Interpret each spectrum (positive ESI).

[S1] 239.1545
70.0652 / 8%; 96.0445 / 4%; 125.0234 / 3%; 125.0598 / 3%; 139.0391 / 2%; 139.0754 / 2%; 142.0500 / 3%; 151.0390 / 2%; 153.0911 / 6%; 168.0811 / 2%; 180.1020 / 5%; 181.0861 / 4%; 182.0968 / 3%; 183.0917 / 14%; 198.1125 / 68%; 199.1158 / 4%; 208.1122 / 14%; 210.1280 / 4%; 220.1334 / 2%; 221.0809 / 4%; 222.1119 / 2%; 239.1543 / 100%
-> Best ion formula, uncertain: C16H19N2+. Observed at 3.3 min.

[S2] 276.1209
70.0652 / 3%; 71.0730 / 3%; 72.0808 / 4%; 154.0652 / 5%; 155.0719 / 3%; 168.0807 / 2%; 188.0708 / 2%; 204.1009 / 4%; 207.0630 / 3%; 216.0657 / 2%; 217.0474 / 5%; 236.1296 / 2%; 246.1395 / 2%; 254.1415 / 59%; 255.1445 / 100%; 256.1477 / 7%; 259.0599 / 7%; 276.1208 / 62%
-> Best ion formula, uncertain: C13H19NNaO4+. This scan alone may not settle the call. Some main peaks are unassigned, so the spectrum may be mixed. Observed at 3.3 min.

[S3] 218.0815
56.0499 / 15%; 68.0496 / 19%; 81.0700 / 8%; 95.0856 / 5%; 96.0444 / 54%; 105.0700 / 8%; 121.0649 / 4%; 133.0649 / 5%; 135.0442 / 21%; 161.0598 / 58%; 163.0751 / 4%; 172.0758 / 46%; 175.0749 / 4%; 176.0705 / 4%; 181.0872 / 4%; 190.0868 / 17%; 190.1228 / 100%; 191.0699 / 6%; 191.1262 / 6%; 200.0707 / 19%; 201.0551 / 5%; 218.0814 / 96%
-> Likely formula C12H11NO3 ([M+H]+, ion C12H12NO3+). Observed at 3.3 min.
Annotated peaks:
- 56.0499 = C3H6N+
- 68.0496 = C4H6N+
- 81.0700 = C6H9+
- 96.0444 = C5H6NO+
- 105.0700 = C8H9+
- 133.0649 = C9H9O+
- 135.0442 = C8H7O2+
- 161.0598 = C10H9O2+
- 163.0751 = C10H11O2+
- 172.0758 = C11H10NO+
- 175.0749 = C11H11O2+
- 176.0705 = C10H10NO2+
- 190.0868 = C11H12NO2+
- 191.0699 = C11H11O3+
- 200.0707 = C12H10NO2+
- 201.0551 = C12H9O3+
- 218.0814 = C12H12NO3+ (precursor)
Chance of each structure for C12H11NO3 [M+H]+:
- Vermelhotin, CC=CC1=CC=CC(=C2C(=O)CNC2=O)O1: 52%
- 2-hydroxy-3-methyl-8-(methylamino)naphthalene-5,6-dione, CNC1=CC(=O)C(=O)c2cc(C)c(O)cc21: 5%
- none of these: 43%

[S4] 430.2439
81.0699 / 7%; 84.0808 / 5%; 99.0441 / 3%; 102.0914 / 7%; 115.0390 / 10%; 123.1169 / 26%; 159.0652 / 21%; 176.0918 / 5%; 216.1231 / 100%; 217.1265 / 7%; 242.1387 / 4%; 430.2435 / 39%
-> Likely COC(=O)CCC(=O)OCCN1C(C)(C)CC(OC(=O)CCC(=O)OC)CC1(C)C (C21H35NO8, [M+H]+). Class: Carboxylic acids and derivatives. Observed at 3.3 min.
Annotated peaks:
- 81.0699 = C6H9+
- 84.0808 = C5H10N+ tetrahydropyridinium (piperidine type)
- 102.0914 = C5H12NO+
- 115.0390 = C5H7O3+ (piece *C(=O)CCC(=O)OC)
- 123.1169 = C9H15+
- 159.0652 = C7H11O4+ (piece *CCOC(=O)CCC(=O)OC)
- 176.0918 = C7H14NO4+
- 216.1231 = C10H18NO4+
- 242.1387 = C12H20NO4+
- 430.2435 = C21H36NO8+ (precursor)
Chance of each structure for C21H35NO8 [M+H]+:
- COC(=O)CCC(=O)OCCN1C(C)(C)CC(OC(=O)CCC(=O)OC)CC1(C)C: 78%
- none of these: 22%

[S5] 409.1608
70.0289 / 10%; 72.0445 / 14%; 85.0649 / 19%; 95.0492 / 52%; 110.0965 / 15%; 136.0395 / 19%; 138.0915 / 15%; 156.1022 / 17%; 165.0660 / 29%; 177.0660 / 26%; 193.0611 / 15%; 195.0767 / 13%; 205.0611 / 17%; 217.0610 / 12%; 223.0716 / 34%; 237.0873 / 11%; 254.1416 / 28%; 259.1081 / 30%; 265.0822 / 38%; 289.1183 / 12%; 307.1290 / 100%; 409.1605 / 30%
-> Likely formula C19H24N2O8 ([M+H]+, ion C19H25N2O8+). Observed at 3.3 min.
Annotated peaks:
- 70.0289 = C3H4NO+
- 72.0445 = C3H6NO+
- 85.0649 = C5H9O+
- 95.0492 = C6H7O+
- 110.0965 = C7H12N+
- 136.0395 = C7H6NO2+
- 138.0915 = C8H12NO+
- 156.1022 = C8H14NO2+
- 165.0660 = C8H9N2O2+
- 177.0660 = C9H9N2O2+
- 193.0611 = C9H9N2O3+
- 195.0767 = C9H11N2O3+
- 205.0611 = C10H9N2O3+
- 217.0610 = C11H9N2O3+
- 223.0716 = C10H11N2O4+
- 237.0873 = C11H13N2O4+
- 254.1416 = C16H18N2O+•
- 259.1081 = C14H15N2O3+
- 265.0822 = C12H13N2O5+
- 289.1183 = C15H17N2O4+
- 307.1290 = C15H19N2O5+
- 409.1605 = C19H25N2O8+ (precursor)

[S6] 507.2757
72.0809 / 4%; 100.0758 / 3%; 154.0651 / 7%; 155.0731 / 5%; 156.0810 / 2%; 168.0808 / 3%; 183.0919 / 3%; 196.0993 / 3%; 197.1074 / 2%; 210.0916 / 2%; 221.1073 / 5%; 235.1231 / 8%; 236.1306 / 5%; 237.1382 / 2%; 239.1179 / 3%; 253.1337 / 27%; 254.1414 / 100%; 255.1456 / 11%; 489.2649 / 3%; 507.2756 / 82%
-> Best ion formula, uncertain: C32H35N4O2+. Observed at 3.3 min.
Annotated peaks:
- 72.0809 = C4H10N+
- 154.0651 = C11H8N+
- 221.1073 = C15H13N2+
- 235.1231 = C16H15N2+
- 253.1337 = C16H17N2O+
- 254.1414 = C16H18N2O+•
- 507.2756 = C32H35N4O2+ (precursor)

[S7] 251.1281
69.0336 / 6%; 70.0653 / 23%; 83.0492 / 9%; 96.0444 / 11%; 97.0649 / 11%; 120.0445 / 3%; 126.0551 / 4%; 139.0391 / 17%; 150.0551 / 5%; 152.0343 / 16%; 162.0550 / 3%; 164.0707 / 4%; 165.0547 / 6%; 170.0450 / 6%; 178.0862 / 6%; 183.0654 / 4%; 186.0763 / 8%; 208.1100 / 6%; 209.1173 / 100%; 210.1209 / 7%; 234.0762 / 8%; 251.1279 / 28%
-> Losses from the precursor: C2H2O to 209.1173. Fragments with one fitting formula: 139.0391 C7H7O3+, 97.0649 C6H9O+, 83.0492 C5H7O+, 70.0653 C4H8N+, 69.0336 C4H5O+. Observed at 3.4 min.

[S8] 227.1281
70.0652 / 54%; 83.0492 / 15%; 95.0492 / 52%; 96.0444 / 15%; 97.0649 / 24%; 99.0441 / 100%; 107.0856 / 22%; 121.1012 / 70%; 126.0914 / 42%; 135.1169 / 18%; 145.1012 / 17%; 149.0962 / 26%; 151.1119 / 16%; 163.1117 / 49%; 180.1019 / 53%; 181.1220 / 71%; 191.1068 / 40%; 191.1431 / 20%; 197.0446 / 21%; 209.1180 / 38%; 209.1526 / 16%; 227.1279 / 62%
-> Losses from the precursor: H2O to 209.1180, 2 H2O to 191.1068, CH2O2 to 181.1220, CH2O2 + H2O to 163.1117. Fragments with one fitting formula: 163.1117 C11H15O+, 151.1119 C10H15O+, 149.0962 C10H13O+, 135.1169 C10H15+, 121.1012 C9H13+, 107.0856 C8H11+, 99.0441 C5H7O2+, 97.0649 C6H9O+, 95.0492 C6H7O+, 83.0492 C5H7O+, 70.0652 C4H8N+. Observed at 3.4 min.

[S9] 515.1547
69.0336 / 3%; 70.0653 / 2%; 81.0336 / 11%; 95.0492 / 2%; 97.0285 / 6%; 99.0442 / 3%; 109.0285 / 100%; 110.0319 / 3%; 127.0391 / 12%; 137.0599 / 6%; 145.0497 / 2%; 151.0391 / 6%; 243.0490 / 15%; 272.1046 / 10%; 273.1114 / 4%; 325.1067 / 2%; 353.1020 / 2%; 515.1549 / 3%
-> Fragments with one fitting formula: 137.0599 C8H9O2+, 127.0391 C6H7O3+, 109.0285 C6H5O2+, 97.0285 C5H5O2+, 81.0336 C5H5O+. Observed at 3.4 min.

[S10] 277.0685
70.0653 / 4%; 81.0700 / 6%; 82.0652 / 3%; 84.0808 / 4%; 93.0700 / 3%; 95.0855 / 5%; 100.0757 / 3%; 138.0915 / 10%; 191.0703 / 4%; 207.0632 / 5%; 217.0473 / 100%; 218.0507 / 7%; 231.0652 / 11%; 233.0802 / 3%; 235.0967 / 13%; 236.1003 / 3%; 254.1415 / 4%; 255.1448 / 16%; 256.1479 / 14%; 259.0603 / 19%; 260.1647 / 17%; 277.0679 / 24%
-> Best ion formula, uncertain: C12H14NaO6+. Observed at 3.4 min.
Annotated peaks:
- 81.0700 = C6H9+
- 95.0855 = C7H11+
- 191.0703 = C11H11O3+
- 207.0632 = C9H12NaO4+
- 217.0473 = C10H10NaO4+
- 277.0679 = C12H14NaO6+ (precursor)

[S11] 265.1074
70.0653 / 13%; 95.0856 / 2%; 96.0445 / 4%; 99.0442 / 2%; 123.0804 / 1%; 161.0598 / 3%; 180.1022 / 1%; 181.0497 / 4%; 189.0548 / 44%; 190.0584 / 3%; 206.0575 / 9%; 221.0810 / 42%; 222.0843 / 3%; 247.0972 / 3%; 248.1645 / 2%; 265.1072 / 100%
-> Fragments with one fitting formula: 96.0445 C5H6NO+, 95.0856 C7H11+, 70.0653 C4H8N+. Observed at 3.4 min.

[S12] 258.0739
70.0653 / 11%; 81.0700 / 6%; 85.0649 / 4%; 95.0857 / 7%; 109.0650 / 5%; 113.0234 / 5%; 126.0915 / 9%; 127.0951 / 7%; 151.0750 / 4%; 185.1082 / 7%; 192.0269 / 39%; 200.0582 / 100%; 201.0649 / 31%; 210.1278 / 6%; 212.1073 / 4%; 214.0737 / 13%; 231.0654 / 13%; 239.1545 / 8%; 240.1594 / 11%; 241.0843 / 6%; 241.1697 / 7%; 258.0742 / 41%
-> Composition C12H13NNaO4+; not identified further. This ion alone may not settle the call. Observed at 3.4 min.

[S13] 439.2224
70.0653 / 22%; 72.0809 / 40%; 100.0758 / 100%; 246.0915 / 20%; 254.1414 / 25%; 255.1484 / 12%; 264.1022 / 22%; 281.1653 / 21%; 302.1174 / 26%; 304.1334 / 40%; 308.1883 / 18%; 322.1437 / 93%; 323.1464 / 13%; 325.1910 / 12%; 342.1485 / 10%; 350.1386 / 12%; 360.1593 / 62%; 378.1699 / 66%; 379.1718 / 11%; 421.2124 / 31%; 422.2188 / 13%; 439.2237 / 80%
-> Best ion formula, uncertain: C25H31N2O5+. Observed at 3.4 min.
Annotated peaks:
- 70.0653 = C4H8N+
- 72.0809 = C4H10N+
- 100.0758 = C5H10NO+
- 246.0915 = C17H12NO+
- 254.1414 = C16H18N2O+•
- 255.1484 = C16H19N2O+
- 264.1022 = C17H14NO2+
- 281.1653 = C18H21N2O+
- 304.1334 = C20H18NO2+
- 308.1883 = C20H24N2O+•
- 322.1437 = C20H20NO3+
- 325.1910 = C20H25N2O2+
- 342.1485 = C23H20NO2+
- 350.1386 = C21H20NO4+
- 360.1593 = C23H22NO3+
- 378.1699 = C23H24NO4+
- 421.2124 = C25H29N2O4+
- 439.2237 = C25H31N2O5+ (precursor)

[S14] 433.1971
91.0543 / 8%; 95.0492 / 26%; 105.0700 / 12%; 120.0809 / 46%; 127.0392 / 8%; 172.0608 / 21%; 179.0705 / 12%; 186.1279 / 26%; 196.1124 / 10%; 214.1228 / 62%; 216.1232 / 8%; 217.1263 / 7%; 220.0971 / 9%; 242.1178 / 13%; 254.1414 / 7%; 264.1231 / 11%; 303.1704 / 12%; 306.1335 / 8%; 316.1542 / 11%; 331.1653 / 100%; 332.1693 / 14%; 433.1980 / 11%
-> Best ion formula, uncertain: C22H29N2O7+. Observed at 3.4 min.
Annotated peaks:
- 91.0543 = C7H7+
- 95.0492 = C6H7O+
- 105.0700 = C8H9+
- 120.0809 = C8H10N+
- 127.0392 = C6H7O3+
- 172.0608 = C7H10NO4+
- 179.0705 = C10H11O3+
- 186.1279 = C13H16N+
- 196.1124 = C14H14N+
- 214.1228 = C14H16NO+
- 216.1232 = C10H18NO4+
- 220.0971 = C12H14NO3+
- 242.1178 = C15H16NO2+
- 264.1231 = C14H18NO4+
- 303.1704 = C17H23N2O3+
- 306.1335 = C16H20NO5+
- 316.1542 = C18H22NO4+
- 331.1653 = C18H23N2O4+
- 433.1980 = C22H29N2O7+ (precursor)

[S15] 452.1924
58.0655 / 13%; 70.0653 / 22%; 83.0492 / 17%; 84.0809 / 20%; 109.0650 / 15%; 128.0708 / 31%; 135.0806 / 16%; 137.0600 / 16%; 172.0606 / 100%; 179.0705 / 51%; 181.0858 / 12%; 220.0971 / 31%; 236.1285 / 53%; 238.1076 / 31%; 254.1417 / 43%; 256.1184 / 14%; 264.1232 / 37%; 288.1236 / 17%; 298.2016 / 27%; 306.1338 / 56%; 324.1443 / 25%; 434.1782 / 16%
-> Losses from the precursor: C6H10O4 to 306.1338. Tentative formulas, best first: C22H30NO9+ (90% of fragment height); C23H34NO4S2+ (96% of fragment height). Under C22H30NO9+: main product ions: 324.1443 C16H22NO6+, 306.1338 C16H20NO5+, 288.1236 C16H18NO4+, 264.1232 C14H18NO4+, 256.1184 C12H18NO5+, 238.1076 C12H16NO4+, 236.1285 C13H18NO3+, 220.0971 C12H14NO3+, 181.0858 C10H13O3+, 179.0705 C10H11O3+, 172.0606 C7H10NO4+, 137.0600 C8H9O2+, 135.0806 C9H11O+, 128.0708 C6H10NO2+, 109.0650 C7H9O+, 84.0809 C5H10N+, 83.0492 C5H7O+, 70.0653 C4H8N+, 58.0655 C3H8N+. Observed at 3.4 min.

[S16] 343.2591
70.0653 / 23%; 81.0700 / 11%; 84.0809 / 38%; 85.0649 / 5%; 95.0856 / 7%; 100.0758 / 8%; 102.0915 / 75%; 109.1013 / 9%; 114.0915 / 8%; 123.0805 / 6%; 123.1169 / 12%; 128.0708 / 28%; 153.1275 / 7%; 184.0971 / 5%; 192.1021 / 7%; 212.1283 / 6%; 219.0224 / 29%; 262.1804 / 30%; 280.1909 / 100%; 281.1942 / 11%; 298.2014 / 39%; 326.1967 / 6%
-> Best ion formula, uncertain: C18H35N2O4+. Observed at 3.4 min.
Annotated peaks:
- 70.0653 = C4H8N+
- 81.0700 = C6H9+
- 84.0809 = C5H10N+
- 85.0649 = C5H9O+
- 95.0856 = C7H11+
- 100.0758 = C5H10NO+
- 102.0915 = C5H12NO+
- 109.1013 = C8H13+
- 114.0915 = C6H12NO+
- 123.0805 = C8H11O+
- 123.1169 = C9H15+
- 128.0708 = C6H10NO2+
- 153.1275 = C10H17O+
- 184.0971 = C9H14NO3+
- 212.1283 = C11H18NO3+
- 262.1804 = C16H24NO2+
- 280.1909 = C16H26NO3+
- 298.2014 = C16H28NO4+

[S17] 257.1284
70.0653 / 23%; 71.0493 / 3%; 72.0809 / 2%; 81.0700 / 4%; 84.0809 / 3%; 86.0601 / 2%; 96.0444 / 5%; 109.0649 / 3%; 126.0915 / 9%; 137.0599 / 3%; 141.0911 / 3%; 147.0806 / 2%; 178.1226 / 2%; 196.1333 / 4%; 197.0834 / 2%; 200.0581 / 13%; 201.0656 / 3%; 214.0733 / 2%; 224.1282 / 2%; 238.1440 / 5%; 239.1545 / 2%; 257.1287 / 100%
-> Best ion formula, uncertain: C15H17N2O2+. Observed at 3.4 min.
Annotated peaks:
- 70.0653 = C4H8N+
- 71.0493 = C4H7O+
- 72.0809 = C4H10N+
- 81.0700 = C6H9+
- 84.0809 = C5H10N+
- 86.0601 = C4H8NO+
- 96.0444 = C5H6NO+
- 109.0649 = C7H9O+
- 126.0915 = C7H12NO+
- 137.0599 = C8H9O2+
- 141.0911 = C8H13O2+
- 147.0806 = C10H11O+
- 200.0581 = C11H8N2O2+•
- 201.0656 = C11H9N2O2+
- 257.1287 = C15H17N2O2+ (precursor)

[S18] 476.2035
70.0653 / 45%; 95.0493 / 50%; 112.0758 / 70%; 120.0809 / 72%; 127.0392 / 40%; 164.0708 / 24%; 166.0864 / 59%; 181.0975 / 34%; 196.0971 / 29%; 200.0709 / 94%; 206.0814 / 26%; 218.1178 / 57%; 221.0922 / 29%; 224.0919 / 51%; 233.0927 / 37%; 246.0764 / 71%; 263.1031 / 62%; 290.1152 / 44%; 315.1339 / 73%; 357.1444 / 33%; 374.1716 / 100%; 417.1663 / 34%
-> Fragments with one fitting formula: 166.0864 C9H12NO2+, 127.0392 C6H7O3+, 120.0809 C8H10N+, 112.0758 C6H10NO+, 95.0493 C6H7O+, 70.0653 C4H8N+. Tentative formulas, best first: C23H30N3O8+ (100% of fragment height). Observed at 3.4 min.

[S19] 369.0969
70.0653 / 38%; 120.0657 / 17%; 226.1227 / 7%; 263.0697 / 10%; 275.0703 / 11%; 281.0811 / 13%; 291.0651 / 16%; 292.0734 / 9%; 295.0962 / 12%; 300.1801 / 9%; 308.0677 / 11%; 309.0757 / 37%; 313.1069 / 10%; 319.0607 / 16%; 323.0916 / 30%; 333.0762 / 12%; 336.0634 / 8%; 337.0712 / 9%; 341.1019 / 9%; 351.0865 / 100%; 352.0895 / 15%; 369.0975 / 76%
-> Losses from the precursor: H2O to 351.0865, 2 H2O to 333.0762, CH2O2 to 323.0916, C2H4O2 to 309.0757. Fragments with one fitting formula: 120.0657 C4H10NO3+, 70.0653 C4H8N+. Tentative formulas, best first: C12H21N2O9S+ (87% of fragment height). Observed at 3.5 min.

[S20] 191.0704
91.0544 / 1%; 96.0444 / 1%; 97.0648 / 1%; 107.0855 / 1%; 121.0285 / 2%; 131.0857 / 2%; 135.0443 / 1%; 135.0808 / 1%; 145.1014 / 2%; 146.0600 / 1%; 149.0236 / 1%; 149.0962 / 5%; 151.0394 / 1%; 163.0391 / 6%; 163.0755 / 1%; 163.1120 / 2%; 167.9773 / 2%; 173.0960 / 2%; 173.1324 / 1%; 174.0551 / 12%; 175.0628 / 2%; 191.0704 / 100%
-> Best ion formula, uncertain: C11H11O3+. May be an in-source fragment. Observed at 3.5 min.

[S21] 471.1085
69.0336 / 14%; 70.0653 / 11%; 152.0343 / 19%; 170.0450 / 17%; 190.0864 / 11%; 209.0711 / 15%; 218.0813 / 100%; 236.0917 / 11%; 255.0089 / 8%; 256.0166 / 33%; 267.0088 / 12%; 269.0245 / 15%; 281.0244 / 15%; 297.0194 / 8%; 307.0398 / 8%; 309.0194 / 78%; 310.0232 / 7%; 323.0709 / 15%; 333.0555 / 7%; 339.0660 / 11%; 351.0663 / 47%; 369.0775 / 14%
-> Reads as metal adduct ion. Observed at 3.6 min.

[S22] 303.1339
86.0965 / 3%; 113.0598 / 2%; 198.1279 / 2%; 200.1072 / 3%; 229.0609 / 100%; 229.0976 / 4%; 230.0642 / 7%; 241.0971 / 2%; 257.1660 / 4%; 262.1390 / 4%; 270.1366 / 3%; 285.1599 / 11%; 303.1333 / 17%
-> Best ion formula, uncertain: C16H19N2O4+. Observed at 3.6 min.
Annotated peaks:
- 229.0609 = C12H9N2O3+
- 229.0976 = C13H13N2O2+
- 303.1333 = C16H19N2O4+ (precursor)

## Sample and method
Species named by the depositors: Alternaria
Mass spectrometer: Q Exactive
Study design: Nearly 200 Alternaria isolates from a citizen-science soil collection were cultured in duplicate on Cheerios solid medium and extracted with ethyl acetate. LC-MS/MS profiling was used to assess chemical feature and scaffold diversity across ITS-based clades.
Material: fungal culture extract
Time: 3 weeks
Method: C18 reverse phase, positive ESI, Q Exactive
Extract: ethyl acetate
Data set: Chemical and Genetic Fungal Diversity
